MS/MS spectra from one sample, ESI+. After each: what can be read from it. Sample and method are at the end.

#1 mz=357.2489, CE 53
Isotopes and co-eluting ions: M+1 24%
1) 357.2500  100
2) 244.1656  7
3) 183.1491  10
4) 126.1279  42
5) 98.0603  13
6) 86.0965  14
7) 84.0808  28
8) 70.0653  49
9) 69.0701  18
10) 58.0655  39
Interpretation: Fragments with one fitting formula: 126.1279 C8H16N+, 98.0603 C5H8NO+, 86.0965 C5H12N+, 84.0808 C5H10N+, 70.0653 C4H8N+, 69.0701 C5H9+, 58.0655 C3H8N+. Often a marker: 86.0965 (leucine or isoleucine immonium), 84.0808 (lysine or pipecolate immonium), 70.0653 (proline immonium); isomers are possible. Candidate ion formulas, none certain: C17H33N4O4+ (97% of fragment height). tR 630 s.

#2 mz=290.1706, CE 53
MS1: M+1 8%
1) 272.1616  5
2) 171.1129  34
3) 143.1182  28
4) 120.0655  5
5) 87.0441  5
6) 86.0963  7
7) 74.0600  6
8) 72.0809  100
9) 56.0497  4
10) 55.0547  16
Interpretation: [M+H]+ of C12H23N3O5; a weak lead is Val-Ala-Thr, CC(NC(=O)C(N)C(C)C)C(=O)NC(C(=O)O)C(C)O or something close to it. Estimated probability 0.56. tR 630 s.
Assigned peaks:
  55.0547 = C4H7+
  56.0497 = C3H6N+
  72.0809 = C4H10N+
  74.0600 = C3H8NO+
  86.0963 = C5H12N+
  87.0441 = C4H7O2+
  120.0655 = C4H10NO3+
  143.1182 = C7H15N2O+
  171.1129 = C8H15N2O2+
  272.1616 = C12H22N3O4+ (loss of H2O)
Structure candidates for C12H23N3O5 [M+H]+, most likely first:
  Val-Ala-Thr, CC(NC(=O)C(N)C(C)C)C(=O)NC(C(=O)O)C(C)O: 56%
  Ala-Val-Thr, CC(N)C(=O)NC(C(=O)NC(C(=O)O)C(C)O)C(C)C: 3%
  other: 41%

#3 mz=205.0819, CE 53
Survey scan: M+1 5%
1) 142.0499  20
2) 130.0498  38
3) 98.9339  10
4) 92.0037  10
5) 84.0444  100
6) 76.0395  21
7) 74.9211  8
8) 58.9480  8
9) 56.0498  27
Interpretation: [M+H]+ of C7H12N2O5, probably Glutamylglycine, NC(CCC(=O)NCC(=O)O)C(=O)O. Class: Carboxylic acids and derivatives. Estimated probability 0.77. tR 749 s.
Assigned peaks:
  56.0498 = C3H6N+
  76.0395 = C2H6NO2+
  84.0444 = C4H6NO+
  130.0498 = C5H8NO3+ (loss of C2H5NO2)
  142.0499 = C6H8NO3+ (loss of CH5NO2)
Structure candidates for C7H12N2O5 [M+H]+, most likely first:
  Glutamylglycine, NC(CCC(=O)NCC(=O)O)C(=O)O: 77%
  other: 23%

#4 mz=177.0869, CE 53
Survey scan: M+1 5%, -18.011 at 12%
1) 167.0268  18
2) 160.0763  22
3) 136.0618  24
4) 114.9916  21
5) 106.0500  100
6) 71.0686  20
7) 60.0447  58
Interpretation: Ion formula probably C6H13N2O4+. Class: Carboxylic acids and derivatives. Estimated probability 0.90. tR 774 s.
Assigned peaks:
  60.0447 = C2H6NO+
  106.0500 = C3H8NO3+ (loss of C3H5NO)

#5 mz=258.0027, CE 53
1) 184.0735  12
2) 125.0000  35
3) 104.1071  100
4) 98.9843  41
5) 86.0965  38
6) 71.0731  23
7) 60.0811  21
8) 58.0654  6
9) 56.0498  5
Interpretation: Fragments with one fitting formula: 56.0498 C3H6N+. The spectrum may be mixed. tR 810 s.

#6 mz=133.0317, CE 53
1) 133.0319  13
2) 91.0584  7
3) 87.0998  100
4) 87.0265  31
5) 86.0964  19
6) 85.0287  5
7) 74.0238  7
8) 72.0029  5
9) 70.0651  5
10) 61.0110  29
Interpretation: Precursor loses CH2O2 to 87.0265. Fragments with one fitting formula: 85.0287 C4H5O2+. The spectrum may be mixed. tR 833 s.

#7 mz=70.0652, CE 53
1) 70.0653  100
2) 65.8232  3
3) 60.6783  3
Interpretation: Ion formula probably C4H8N+. Another ion of the same compound would help confirm this. tR 836 s.

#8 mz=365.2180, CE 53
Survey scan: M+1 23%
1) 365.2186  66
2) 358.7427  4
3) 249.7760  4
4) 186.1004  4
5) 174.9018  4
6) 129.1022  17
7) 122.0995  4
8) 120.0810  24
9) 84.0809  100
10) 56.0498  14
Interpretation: [M+H]+ of C18H28N4O4; a weak lead is Lys-Phe-Ala, CC(NC(=O)C(Cc1ccccc1)NC(=O)C(N)CCCCN)C(=O)O or something close to it. Estimated probability 0.51. tR 900 s.
Assigned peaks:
  56.0498 = C3H6N+
  84.0809 = C5H10N+
  120.0810 = C8H10N+
  129.1022 = C6H13N2O+
  365.2186 = C18H29N4O4+ (precursor)
Structure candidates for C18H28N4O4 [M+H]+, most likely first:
  Lys-Phe-Ala, CC(NC(=O)C(Cc1ccccc1)NC(=O)C(N)CCCCN)C(=O)O: 21%
  other: 79%

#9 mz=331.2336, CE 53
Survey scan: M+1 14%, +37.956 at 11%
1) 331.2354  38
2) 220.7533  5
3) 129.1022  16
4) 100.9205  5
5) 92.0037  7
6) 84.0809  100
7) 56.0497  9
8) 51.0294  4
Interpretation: [M+H]+ of C15H30N4O4; a weak lead is Lys-Leu-Ala, CC(C)CC(NC(=O)C(N)CCCCN)C(=O)NC(C)C(=O)O or something close to it. Estimated probability 0.50. tR 945 s.
Assigned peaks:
  56.0497 = C3H6N+
  84.0809 = C5H10N+
  129.1022 = C6H13N2O+
  331.2354 = C15H31N4O4+ (precursor)
Structure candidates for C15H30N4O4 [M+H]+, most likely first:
  Lys-Ile-Ala, CCC(C)C(NC(=O)C(N)CCCCN)C(=O)NC(C)C(=O)O: 18%
  Lys-Leu-Ala, CC(C)CC(NC(=O)C(N)CCCCN)C(=O)NC(C)C(=O)O: 4%
  other: 78%

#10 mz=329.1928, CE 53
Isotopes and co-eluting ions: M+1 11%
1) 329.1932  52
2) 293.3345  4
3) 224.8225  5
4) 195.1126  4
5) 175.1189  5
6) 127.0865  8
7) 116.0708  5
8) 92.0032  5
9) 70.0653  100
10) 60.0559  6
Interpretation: [M+H]+ of C13H24N6O4; a weak lead is H-Gly-Pro-Arg-OH, NCC(=O)N1CCCC1C(=O)NC(CCCN=C(N)N)C(=O)O or something close to it. Class: Polypeptides. Estimated probability 0.51. tR 1035 s.
Assigned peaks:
  70.0653 = C4H8N+
  116.0708 = C5H10NO2+
  127.0865 = C6H11N2O+
  175.1189 = C6H15N4O2+
  195.1126 = C10H15N2O2+
  329.1932 = C13H25N6O4+ (precursor)
Structure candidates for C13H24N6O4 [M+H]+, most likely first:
  H-Gly-Pro-Arg-OH, NCC(=O)N1CCCC1C(=O)NC(CCCN=C(N)N)C(=O)O: 39%
  other: 61%

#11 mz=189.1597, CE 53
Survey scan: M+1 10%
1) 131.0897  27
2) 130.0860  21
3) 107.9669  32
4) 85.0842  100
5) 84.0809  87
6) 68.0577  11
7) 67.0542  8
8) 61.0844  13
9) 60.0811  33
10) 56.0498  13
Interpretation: Composition C9H21N2O2+; not identified further. Much of the strong signal is not assigned to this ion. tR 1042 s.

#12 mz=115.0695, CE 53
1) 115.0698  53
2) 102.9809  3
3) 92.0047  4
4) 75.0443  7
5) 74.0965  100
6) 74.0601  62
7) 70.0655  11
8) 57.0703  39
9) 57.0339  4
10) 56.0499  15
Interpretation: Unknown. tR 1051 s.

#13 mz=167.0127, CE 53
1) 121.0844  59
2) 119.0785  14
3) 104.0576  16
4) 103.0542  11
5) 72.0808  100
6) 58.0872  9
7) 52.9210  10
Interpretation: Unassigned. The spectrum may be mixed. tR 1080 s.

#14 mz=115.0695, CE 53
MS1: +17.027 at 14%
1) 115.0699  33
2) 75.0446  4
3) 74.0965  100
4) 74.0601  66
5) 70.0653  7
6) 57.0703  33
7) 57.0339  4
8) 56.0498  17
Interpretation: Composition C4H8N3O+; not identified further. The selected precursor is its M+1 isotope peak. tR 1141 s.

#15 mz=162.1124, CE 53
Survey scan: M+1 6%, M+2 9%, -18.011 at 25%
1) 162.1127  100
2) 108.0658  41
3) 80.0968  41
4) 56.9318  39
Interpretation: Composition C7H16NO3+; not identified further. tR 1187 s.

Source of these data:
Instrument: Thermo Q Exactive Orbitrap
This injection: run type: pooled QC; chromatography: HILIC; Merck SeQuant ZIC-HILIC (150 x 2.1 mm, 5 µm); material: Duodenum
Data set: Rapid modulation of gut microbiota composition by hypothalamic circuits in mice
